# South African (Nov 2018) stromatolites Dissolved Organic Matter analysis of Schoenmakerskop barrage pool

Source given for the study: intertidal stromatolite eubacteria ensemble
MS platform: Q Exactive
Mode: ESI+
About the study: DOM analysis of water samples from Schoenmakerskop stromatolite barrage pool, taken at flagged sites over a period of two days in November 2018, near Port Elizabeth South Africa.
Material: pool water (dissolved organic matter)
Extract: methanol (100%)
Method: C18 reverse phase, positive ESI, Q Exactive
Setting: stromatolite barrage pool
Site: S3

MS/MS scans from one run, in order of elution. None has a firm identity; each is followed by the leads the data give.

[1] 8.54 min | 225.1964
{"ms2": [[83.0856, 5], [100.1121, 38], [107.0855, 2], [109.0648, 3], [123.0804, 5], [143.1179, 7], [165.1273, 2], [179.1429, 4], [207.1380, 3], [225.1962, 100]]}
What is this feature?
[M+H]+ of C13H24N2O; best candidate, uncertain: Dicyclohexylurea, O=C(NC1CCCCC1)NC1CCCCC1. Confidence 0.70.
Candidates for C13H24N2O [M+H]+, with the chance of each: Dicyclohexylurea, O=C(NC1CCCCC1)NC1CCCCC1 (70%); other (30%)
Peak assignments: m/z 83.0856 C6H11+ (loss of C7H14N2O); m/z 100.1121 C6H14N+ (loss of C7H11NO); m/z 107.0855 C8H11+ (loss of C5H14N2O); m/z 109.0648 C7H9O+ (loss of C6H16N2); m/z 123.0804 C8H11O+ (loss of C5H14N2); m/z 143.1179 C7H15N2O+ (loss of C6H10); m/z 165.1273 C11H17O+ (loss of C2H8N2); m/z 179.1429 C12H19O+ (loss of CH6N2); m/z 225.1962 C13H25N2O+ (precursor)

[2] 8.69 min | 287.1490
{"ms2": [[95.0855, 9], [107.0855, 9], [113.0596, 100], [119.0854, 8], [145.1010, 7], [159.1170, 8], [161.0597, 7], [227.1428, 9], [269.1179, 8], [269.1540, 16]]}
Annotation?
Ion formula probably C14H23O6+. Confidence 0.61.
Candidates for C14H22O6 [M+H]+, with the chance of each: C=C(C)C(=O)OCCOCCOCCOC(=O)C(=C)C (38%); 9,10-dihydro-(6R,11R,12R,14R)-colletodiol, CC1CC(O)C(O)CCC(=O)OC(C)CC=CC(=O)O1 (5%); other (57%)
Peak assignments: m/z 95.0855 C7H11+ (loss of C7H12O6); m/z 107.0855 C8H11+ (loss of C6H12O6); m/z 113.0596 C6H9O2+ (loss of C8H14O4); m/z 119.0854 C9H11+ (loss of C5H12O6); m/z 145.1010 C11H13+ (loss of C3H10O6); m/z 159.1170 C12H15+ (loss of C2H8O6)

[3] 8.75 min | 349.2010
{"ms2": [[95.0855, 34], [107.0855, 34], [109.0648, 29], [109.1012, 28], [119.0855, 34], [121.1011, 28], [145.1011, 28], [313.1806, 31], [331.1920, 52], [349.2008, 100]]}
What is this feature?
Ion C20H29O5+, likely [M+H]+ of C20H28O5; structure open. Confidence 0.87.
Peak assignments: m/z 95.0855 C7H11+; m/z 107.0855 C8H11+; m/z 109.0648 C7H9O+; m/z 109.1012 C8H13+; m/z 119.0855 C9H11+; m/z 145.1011 C11H13+; m/z 313.1806 C20H25O3+ (loss of 2 H2O); m/z 349.2008 C20H29O5+ (precursor)

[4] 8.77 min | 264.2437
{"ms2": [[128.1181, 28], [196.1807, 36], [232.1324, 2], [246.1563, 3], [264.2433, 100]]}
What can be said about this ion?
Ion C16H30N3+, likely [M+H]+ of C16H29N3; structure open. Confidence 0.88.
Candidates for C16H29N3 [M+H]+, with the chance of each: 1,2,3-tris(3-methylbut-2-enyl)guanidine, CC(C)=CCN=C(NCC=C(C)C)NCC=C(C)C (21%); CC(C)=CCNC(=N)N(CC=C(C)C)CC=C(C)C (in silico) (13%); other (66%)
Peak assignments: m/z 128.1181 C6H14N3+ (loss of C10H16); m/z 196.1807 C11H22N3+ (loss of C5H8); m/z 264.2433 C16H30N3+ (precursor)

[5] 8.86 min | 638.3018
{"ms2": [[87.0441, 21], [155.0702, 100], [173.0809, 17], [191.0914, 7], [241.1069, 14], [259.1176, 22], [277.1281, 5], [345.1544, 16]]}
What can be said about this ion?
[M+NH4]+ of C28H44O15, probably CC(O)CC(=O)OC(C)CC(=O)OC(C)CC(=O)OC(C)CC(=O)OC(C)CC(=O)OC(C)CC(=O)OC(C)CC(=O)O. Likely class: Carboxylic acids and derivatives. Confidence 0.75.
Candidates for C28H44O15 [M+NH4]+, with the chance of each: CC(O)CC(=O)OC(C)CC(=O)OC(C)CC(=O)OC(C)CC(=O)OC(C)CC(=O)OC(C)CC(=O)OC(C)CC(=O)O (75%); other (25%)
Peak assignments: m/z 87.0441 C4H7O2+; m/z 155.0702 C8H11O3+; m/z 173.0809 C8H13O4+; m/z 191.0914 C8H15O5+; m/z 241.1069 C12H17O5+; m/z 259.1176 C12H19O6+; m/z 277.1281 C12H21O7+; m/z 345.1544 C16H25O8+

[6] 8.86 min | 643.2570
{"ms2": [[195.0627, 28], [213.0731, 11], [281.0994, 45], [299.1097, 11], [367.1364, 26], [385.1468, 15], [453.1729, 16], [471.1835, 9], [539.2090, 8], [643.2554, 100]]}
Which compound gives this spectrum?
[M+Na]+ of C28H44O15; best candidate, uncertain: CC(O)CC(=O)OC(C)CC(=O)OC(C)CC(=O)OC(C)CC(=O)OC(C)CC(=O)OC(C)CC(=O)OC(C)CC(=O)O. Likely class: Carboxylic acids and derivatives. Confidence 0.53.
Candidates for C28H44O15 [M+Na]+, with the chance of each: CC(O)CC(=O)OC(C)CC(=O)OC(C)CC(=O)OC(C)CC(=O)OC(C)CC(=O)OC(C)CC(=O)OC(C)CC(=O)O (53%); other (47%)
Peak assignments: m/z 195.0627 C8H12NaO4+; m/z 213.0731 C8H14NaO5+; m/z 281.0994 C12H18NaO6+; m/z 299.1097 C12H20NaO7+; m/z 367.1364 C16H24NaO8+; m/z 385.1468 C16H26NaO9+; m/z 453.1729 C20H30NaO10+ (loss of C8H14O5); m/z 471.1835 C20H32NaO11+ (loss of C8H12O4); m/z 539.2090 C24H36NaO12+ (loss of C4H8O3); m/z 643.2554 C28H44NaO15+ (precursor)

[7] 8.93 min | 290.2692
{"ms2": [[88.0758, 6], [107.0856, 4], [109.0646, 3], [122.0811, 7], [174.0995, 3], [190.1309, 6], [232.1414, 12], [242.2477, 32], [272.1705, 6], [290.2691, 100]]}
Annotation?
Ion formula probably C16H36NO3+. Confidence 0.87.
Candidates for C16H32O3 [M+NH4]+, with the chance of each: 16-hydroxypalmitic acid, O=C(O)CCCCCCCCCCCCCCCO (25%); other (75%)
Peak assignments: m/z 88.0758 C4H10NO+; m/z 107.0856 C8H11+ (loss of C8H25NO3); m/z 109.0646 C7H9O+ (loss of C9H27NO2); m/z 122.0811 C4H12NO3+ (loss of C12H24); m/z 242.2477 C15H32NO+ (loss of CH4O2); m/z 290.2691 C16H36NO3+ (precursor)

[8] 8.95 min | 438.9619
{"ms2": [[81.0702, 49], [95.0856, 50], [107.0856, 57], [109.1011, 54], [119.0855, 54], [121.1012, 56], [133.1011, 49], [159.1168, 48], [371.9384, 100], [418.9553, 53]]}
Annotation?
Precursor loses HF to 418.9553. Low-mass fragments fit 159.1168 C12H15+, 133.1011 C10H13+, 119.0855 C9H11+, 109.1011 C8H13+, 107.0856 C8H11+, 95.0856 C7H11+, 81.0702 C6H9+. No formula scored well. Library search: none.
